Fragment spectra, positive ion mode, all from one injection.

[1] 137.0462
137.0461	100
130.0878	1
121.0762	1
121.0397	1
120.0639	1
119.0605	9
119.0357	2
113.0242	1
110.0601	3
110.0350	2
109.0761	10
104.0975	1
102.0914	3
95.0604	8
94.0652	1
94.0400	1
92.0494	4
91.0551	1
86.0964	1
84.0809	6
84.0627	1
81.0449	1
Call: Ion formula probably C5H5N4O+. Retention time: 0.3 min.

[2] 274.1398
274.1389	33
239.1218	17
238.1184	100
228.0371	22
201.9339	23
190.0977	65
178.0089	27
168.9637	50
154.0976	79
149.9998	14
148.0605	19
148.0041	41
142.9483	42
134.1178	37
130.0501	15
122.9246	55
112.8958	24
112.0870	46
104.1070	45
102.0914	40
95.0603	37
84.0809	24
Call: Neutral losses: 2 H2O to 238.1184, C6H10O5 to 112.0870. Candidate ion formulas, none certain: C11H20N3O5+, score 0.77. The first would be C11H19N3O5 as [M+H]+. Under C11H20N3O5+: peaks explained: 238.1184 C11H16N3O3+, 190.0977 C10H12N3O+, 154.0976 C7H12N3O+, 148.0605 C5H10NO4+, 134.1178 C6H16NO2+, 130.0501 C5H8NO3+, 112.0870 C5H10N3+, 104.1070 C5H14NO+, 102.0914 C5H12NO+, 95.0603 C5H7N2+, 84.0809 C5H10N+. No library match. Retention time: 0.3 min.

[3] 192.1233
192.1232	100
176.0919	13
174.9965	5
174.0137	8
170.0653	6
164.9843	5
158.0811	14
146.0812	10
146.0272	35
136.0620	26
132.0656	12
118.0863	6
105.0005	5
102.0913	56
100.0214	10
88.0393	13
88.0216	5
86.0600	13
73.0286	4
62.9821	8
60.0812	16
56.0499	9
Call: Ion C8H18NO4+, likely [M+H]+ of C8H17NO4; structure open. Estimated probability 0.78. Retention time: 0.4 min.
Peak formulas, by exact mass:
  192.1232 C8H18NO4+ (precursor)
  176.0919 C7H14NO4+ (CH4 lost)
  158.0811 C7H12NO3+ (CH6O lost)
  146.0812 C6H12NO3+ (C2H6O lost)
  132.0656 C5H10NO3+ (C3H8O lost)
  118.0863 C5H12NO2+ (C3H6O2 lost)
  102.0913 C5H12NO+ (C3H6O3 lost)
  88.0393 C3H6NO2+
  86.0600 C4H8NO+
  73.0286 C3H5O2+
  60.0812 C3H10N+
  56.0499 C3H6N+

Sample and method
Sample origin: Mus musculus
Acquired on: Q-Exactive
Study design: Mesenteric lymph node metabolites from male LDLR knockout mice on a high-fat diet, exposed either to room air or to IHH in a chamber for 4, 6 or 8 weeks. The design compares exposed mice with air controls.
Preparation in this study: Small molecules extracted from frozen mesenteric lymph nodes; analysed on a Q-Exactive mass spectrometer.
Run details: material: mesenteric lymph node; medium: high-fat diet; genotype: LDLR knockout; latitude and longitude as deposited: 32.84 N, 117.26 W; treatment: room air control; time: 6 weeks
Study: Mouse Mesenteric Lymph Node Metabolites
